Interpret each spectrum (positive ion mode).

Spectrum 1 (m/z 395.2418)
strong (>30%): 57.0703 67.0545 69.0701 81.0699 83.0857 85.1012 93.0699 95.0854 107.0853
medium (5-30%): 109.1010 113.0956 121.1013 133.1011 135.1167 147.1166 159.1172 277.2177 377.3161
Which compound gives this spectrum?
Candidate ion formulas, none certain: C22H35O6+ (score 0.53, explains 91%). If C22H35O6+: assigned ions: 159.1172 C12H15+, 113.0956 C7H13O+, 109.1010 C8H13+, 107.0853 C8H11+, 95.0854 C7H11+, 93.0699 C7H9+, 85.1012 C6H13+, 83.0857 C6H11+, 81.0699 C6H9+, 69.0701 C5H9+, 67.0545 C5H7+, 57.0703 C4H9+. Retention time: 6.9 min.

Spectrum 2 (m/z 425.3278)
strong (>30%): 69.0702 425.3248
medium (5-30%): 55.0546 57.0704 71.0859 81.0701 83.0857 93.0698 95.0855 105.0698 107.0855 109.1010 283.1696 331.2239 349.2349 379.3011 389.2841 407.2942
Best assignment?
Fragments with one fitting formula: 109.1010 C8H13+, 107.0855 C8H11+, 105.0698 C8H9+, 95.0855 C7H11+, 93.0698 C7H9+, 83.0857 C6H11+, 81.0701 C6H9+, 71.0859 C5H11+, 69.0702 C5H9+, 55.0546 C4H7+. Retention time: 6.9 min.

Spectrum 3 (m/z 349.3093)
strong (>30%): 71.0858 [C5H11+] 81.0700 [C6H9+] 93.0699 [C7H9+] 95.0855 [C7H11+] 99.0804 [C6H11O+] 151.1116 [C10H15O+] 163.1116 [C11H15O+] 313.1926
medium (5-30%): 67.0545 [C5H7+] 107.0854 [C8H11+] 109.1012 [C8H13+] 113.0960 [C7H13O+] 121.1009 135.1167 145.1011 277.2159 [C18H29O2+] 331.0373 349.3100 [C23H41O2+ precursor]
What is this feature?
Ion formula probably C23H41O2+. A better scan would help confirm this. Retention time: 7.0 min.

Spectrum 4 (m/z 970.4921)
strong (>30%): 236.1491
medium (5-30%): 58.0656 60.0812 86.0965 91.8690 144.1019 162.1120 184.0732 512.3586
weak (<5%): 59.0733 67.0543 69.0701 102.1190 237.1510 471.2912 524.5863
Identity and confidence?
Fragments with one fitting formula: 162.1120 C7H16NO3+, 144.1019 C7H14NO2+, 86.0965 C5H12N+, 60.0812 C3H10N+, 58.0656 C3H8N+. Retention time: 7.0 min.

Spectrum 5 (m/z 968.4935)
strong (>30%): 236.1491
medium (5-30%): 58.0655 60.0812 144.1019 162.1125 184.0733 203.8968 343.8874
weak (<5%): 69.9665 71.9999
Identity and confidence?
Fragments with one fitting formula: 162.1125 C7H16NO3+, 144.1019 C7H14NO2+, 60.0812 C3H10N+, 58.0655 C3H8N+. Retention time: 7.0 min.

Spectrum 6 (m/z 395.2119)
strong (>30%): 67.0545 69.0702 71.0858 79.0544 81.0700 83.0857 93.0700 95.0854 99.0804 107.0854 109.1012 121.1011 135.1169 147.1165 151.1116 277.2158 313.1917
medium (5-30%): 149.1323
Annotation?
Fragments with one fitting formula: 151.1116 C10H15O+, 149.1323 C11H17+, 109.1012 C8H13+, 107.0854 C8H11+, 99.0804 C6H11O+, 95.0854 C7H11+, 93.0700 C7H9+, 83.0857 C6H11+, 81.0700 C6H9+, 79.0544 C6H7+, 71.0858 C5H11+, 69.0702 C5H9+, 67.0545 C5H7+. Retention time: 7.1 min.

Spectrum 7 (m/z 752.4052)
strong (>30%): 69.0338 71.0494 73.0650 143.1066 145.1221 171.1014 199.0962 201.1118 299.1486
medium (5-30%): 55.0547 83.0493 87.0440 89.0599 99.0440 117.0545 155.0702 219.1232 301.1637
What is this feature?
Candidate ion formulas, none certain: C35H62NO16+ (score 0.65, explains 97%). If right, neutral C35H58O16, [M+NH4]+. If C35H62NO16+: assigned ions: 301.1637 C15H25O6+, 299.1486 C15H23O6+, 219.1232 C10H19O5+, 201.1118 C10H17O4+, 199.0962 C10H15O4+, 171.1014 C9H15O3+, 155.0702 C8H11O3+, 145.1221 C8H17O2+, 143.1066 C8H15O2+, 117.0545 C5H9O3+, 99.0440 C5H7O2+, 89.0599 C4H9O2+, 87.0440 C4H7O2+, 83.0493 C5H7O+, 73.0650 C4H9O+, 71.0494 C4H7O+, 69.0338 C4H5O+, 55.0547 C4H7+. Retention time: 7.1 min.

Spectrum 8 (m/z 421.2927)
strong (>30%): 183.0415 421.2921 [C23H42NaO5+ precursor]
medium (5-30%): 57.0703 [C4H9+] 67.0546 [C5H7+] 69.0704 [C5H9+] 71.0858 [C5H11+] 81.0699 [C6H9+] 83.0856 [C6H11+] 85.1013 [C6H13+] 93.0696 [C7H9+] 95.0854 [C7H11+] 97.1012 [C7H13+] 98.9843 109.1010 [C8H13+] 121.1013 123.1167 135.1166 155.0102
Annotation?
Ion formula probably C23H42NaO5+. Another ion of the same compound would help confirm this. Retention time: 7.2 min.

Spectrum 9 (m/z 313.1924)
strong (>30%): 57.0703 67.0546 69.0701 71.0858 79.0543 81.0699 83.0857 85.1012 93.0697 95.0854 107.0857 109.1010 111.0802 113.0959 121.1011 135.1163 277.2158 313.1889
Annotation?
Losses from the precursor: HCl to 277.2158. Fragments with one fitting formula: 113.0959 C7H13O+, 111.0802 C7H11O+, 109.1010 C8H13+, 107.0857 C8H11+, 95.0854 C7H11+, 93.0697 C7H9+, 85.1012 C6H13+, 83.0857 C6H11+, 81.0699 C6H9+, 79.0543 C6H7+, 71.0858 C5H11+, 69.0701 C5H9+, 67.0546 C5H7+, 57.0703 C4H9+. Retention time: 7.2 min.

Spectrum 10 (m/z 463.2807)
strong (>30%): 71.0494 [C4H7O+] 163.0345 263.0862 363.1379 463.2816 [C28H40NaO4+ precursor]
medium (5-30%): 69.0701 [C5H9+] 71.0859 [C5H11+] 81.0700 [C6H9+] 83.0857 [C6H11+] 93.0703 [C7H9+] 95.0855 [C7H11+] 109.1010 [C8H13+] 173.0962 [C12H13O+] 175.1111 [C12H15O+] 191.1062 [C12H15O2+] 197.0209 [C10H6NaO3+] 371.2181 [C21H32NaO4+] 427.3209
Best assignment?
Ion formula probably C28H40NaO4+. Another ion of the same compound would help confirm this. Retention time: 7.2 min.

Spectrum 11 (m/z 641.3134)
strong (>30%): 341.1565 [C15H26NaO7+] 441.2088 [C20H34NaO9+] 541.2631 641.3143 [C30H50NaO13+ precursor]
medium (5-30%): 91.8668 160.1917 241.1045 [C10H18NaO5+]
weak (<5%): 82.0819 115.0071 119.8958 233.7817 411.4987
What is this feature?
Likely formula C30H50O13 ([M+Na]+, ion C30H50NaO13+). Another ion of the same compound would help confirm this. Retention time: 7.2 min.

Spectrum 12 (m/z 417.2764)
strong (>30%): 57.0339 [C3H5O+] 67.0545 [C5H7+] 69.0701 [C5H9+] 81.0700 [C6H9+] 93.0699 [C7H9+] 95.0855 [C7H11+] 107.0854 [C8H11+] 109.1011 [C8H13+] 121.1011 417.2756 [C27H38NaO2+ precursor]
medium (5-30%): 55.0547 [C4H7+] 79.0544 [C6H7+] 83.0856 [C6H11+] 85.0648 [C5H9O+] 123.1167 131.0852 135.1167 335.2576
What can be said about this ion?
Ion formula probably C27H38NaO2+. Another ion of the same compound would help confirm this. Retention time: 7.4 min.

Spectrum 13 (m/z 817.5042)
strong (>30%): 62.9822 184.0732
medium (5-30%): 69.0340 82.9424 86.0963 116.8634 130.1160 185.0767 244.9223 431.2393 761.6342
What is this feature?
Fragments with one fitting formula: 86.0963 C5H12N+, 69.0340 C4H5O+. Retention time: 7.5 min.

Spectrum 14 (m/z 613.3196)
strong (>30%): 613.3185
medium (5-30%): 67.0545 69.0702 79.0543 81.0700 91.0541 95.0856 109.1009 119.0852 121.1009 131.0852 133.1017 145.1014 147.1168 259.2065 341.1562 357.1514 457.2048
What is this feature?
Fragments with one fitting formula: 119.0852 C9H11+, 109.1009 C8H13+, 95.0856 C7H11+, 91.0541 C7H7+, 81.0700 C6H9+, 79.0543 C6H7+, 69.0702 C5H9+, 67.0545 C5H7+. Possible markers: 91.0541 (benzyl or tropylium). Retention time: 7.6 min.

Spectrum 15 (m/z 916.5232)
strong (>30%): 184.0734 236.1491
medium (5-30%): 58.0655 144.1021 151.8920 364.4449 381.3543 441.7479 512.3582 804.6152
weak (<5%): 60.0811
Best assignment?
Fragments with one fitting formula: 144.1021 C7H14NO2+, 58.0655 C3H8N+. Retention time: 7.6 min.

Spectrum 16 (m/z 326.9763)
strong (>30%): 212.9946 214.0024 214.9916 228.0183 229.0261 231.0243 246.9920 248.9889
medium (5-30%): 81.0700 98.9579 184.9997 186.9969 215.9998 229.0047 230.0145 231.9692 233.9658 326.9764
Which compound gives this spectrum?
Fragments with one fitting formula: 81.0700 C6H9+. Retention time: 7.7 min.

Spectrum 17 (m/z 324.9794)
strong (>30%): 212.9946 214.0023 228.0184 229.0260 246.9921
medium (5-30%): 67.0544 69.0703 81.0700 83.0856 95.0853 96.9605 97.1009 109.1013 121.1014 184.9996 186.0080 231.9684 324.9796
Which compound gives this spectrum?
Fragments with one fitting formula: 109.1013 C8H13+, 97.1009 C7H13+, 95.0853 C7H11+, 83.0856 C6H11+, 81.0700 C6H9+, 69.0703 C5H9+, 67.0544 C5H7+. Retention time: 7.7 min.

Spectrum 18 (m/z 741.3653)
strong (>30%): 341.1567 [C15H26NaO7+] 441.2088 [C20H34NaO9+] 541.2629 741.3683 [C35H58NaO15+ precursor]
medium (5-30%): 223.0940 [C10H16NaO4+] 241.1040 [C10H18NaO5+] 323.1458 [C15H24NaO6+] 423.1930 641.3135 [C30H50NaO13+]
weak (<5%): 91.8691 411.9041 479.7865 527.1195 618.0005
What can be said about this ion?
Likely formula C35H58O15 ([M+Na]+, ion C35H58NaO15+). Another ion of the same compound would help confirm this. Retention time: 7.8 min.

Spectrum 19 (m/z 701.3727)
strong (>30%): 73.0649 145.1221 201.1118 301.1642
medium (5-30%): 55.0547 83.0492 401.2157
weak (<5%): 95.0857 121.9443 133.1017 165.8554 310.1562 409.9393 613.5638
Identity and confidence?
Fragments with one fitting formula: 145.1221 C8H17O2+, 83.0492 C5H7O+, 73.0649 C4H9O+, 55.0547 C4H7+. Candidate ion formulas, none certain: C35H57O14+ (score 0.37, explains 84%). Retention time: 7.8 min.

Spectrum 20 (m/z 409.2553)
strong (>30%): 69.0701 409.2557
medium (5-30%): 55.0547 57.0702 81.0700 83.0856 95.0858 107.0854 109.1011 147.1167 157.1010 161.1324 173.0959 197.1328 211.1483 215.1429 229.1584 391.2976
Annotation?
Fragments with one fitting formula: 157.1010 C12H13+, 109.1011 C8H13+, 107.0854 C8H11+, 95.0858 C7H11+, 83.0856 C6H11+, 81.0700 C6H9+, 69.0701 C5H9+, 57.0702 C4H9+, 55.0547 C4H7+. Retention time: 7.9 min.

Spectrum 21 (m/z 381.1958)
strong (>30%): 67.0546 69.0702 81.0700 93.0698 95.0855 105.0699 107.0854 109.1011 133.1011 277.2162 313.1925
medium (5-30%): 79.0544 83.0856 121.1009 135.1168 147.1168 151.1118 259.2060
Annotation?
Fragments with one fitting formula: 151.1118 C10H15O+, 109.1011 C8H13+, 107.0854 C8H11+, 105.0699 C8H9+, 95.0855 C7H11+, 93.0698 C7H9+, 83.0856 C6H11+, 81.0700 C6H9+, 79.0544 C6H7+, 69.0702 C5H9+, 67.0546 C5H7+. Retention time: 7.9 min.

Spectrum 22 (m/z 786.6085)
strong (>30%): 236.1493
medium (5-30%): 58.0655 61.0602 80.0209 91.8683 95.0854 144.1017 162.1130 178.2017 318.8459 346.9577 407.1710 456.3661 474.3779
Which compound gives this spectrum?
Fragments with one fitting formula: 144.1017 C7H14NO2+, 95.0854 C7H11+, 58.0655 C3H8N+. Retention time: 7.9 min.

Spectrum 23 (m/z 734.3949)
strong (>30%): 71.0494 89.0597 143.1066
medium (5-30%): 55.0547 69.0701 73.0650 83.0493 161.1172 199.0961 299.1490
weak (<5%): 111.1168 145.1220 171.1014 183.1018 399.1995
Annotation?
Candidate ion formulas, none certain: C35H60NO15+ (score 0.76, explains 89%). If right, neutral C35H56O15, [M+NH4]+. If C35H60NO15+: assigned ions: 299.1490 C15H23O6+, 199.0961 C10H15O4+, 171.1014 C9H15O3+, 145.1220 C8H17O2+, 143.1066 C8H15O2+, 111.1168 C8H15+, 89.0597 C4H9O2+, 83.0493 C5H7O+, 73.0650 C4H9O+, 71.0494 C4H7O+, 69.0701 C5H9+, 55.0547 C4H7+. Retention time: 7.9 min.

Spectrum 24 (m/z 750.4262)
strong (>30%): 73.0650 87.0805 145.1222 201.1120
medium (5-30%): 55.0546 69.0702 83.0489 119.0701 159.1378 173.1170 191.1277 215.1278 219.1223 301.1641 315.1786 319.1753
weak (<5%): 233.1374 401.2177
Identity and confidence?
Candidate ion formulas, none certain: C36H64NO15+ (score 0.69, explains 92%). If right, neutral C36H60O15, [M+NH4]+. If C36H64NO15+: assigned ions: 401.2177 C20H33O8+, 319.1753 C15H27O7+, 301.1641 C15H25O6+, 219.1223 C10H19O5+, 215.1278 C11H19O4+, 201.1120 C10H17O4+, 191.1277 C9H19O4+, 173.1170 C9H17O3+, 159.1378 C9H19O2+, 145.1222 C8H17O2+, 119.0701 C5H11O3+, 87.0805 C5H11O+, 83.0489 C5H7O+, 73.0650 C4H9O+, 69.0702 C5H9+, 55.0546 C4H7+. Retention time: 8.0 min.

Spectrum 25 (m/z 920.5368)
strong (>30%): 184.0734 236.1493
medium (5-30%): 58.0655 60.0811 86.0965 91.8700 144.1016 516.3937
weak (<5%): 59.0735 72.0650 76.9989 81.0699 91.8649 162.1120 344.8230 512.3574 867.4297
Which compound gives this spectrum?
Fragments with one fitting formula: 144.1016 C7H14NO2+, 86.0965 C5H12N+, 60.0811 C3H10N+, 58.0655 C3H8N+. Retention time: 8.0 min.

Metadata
Source given for the study: environmental samples
MS platform: Q Exactive
Study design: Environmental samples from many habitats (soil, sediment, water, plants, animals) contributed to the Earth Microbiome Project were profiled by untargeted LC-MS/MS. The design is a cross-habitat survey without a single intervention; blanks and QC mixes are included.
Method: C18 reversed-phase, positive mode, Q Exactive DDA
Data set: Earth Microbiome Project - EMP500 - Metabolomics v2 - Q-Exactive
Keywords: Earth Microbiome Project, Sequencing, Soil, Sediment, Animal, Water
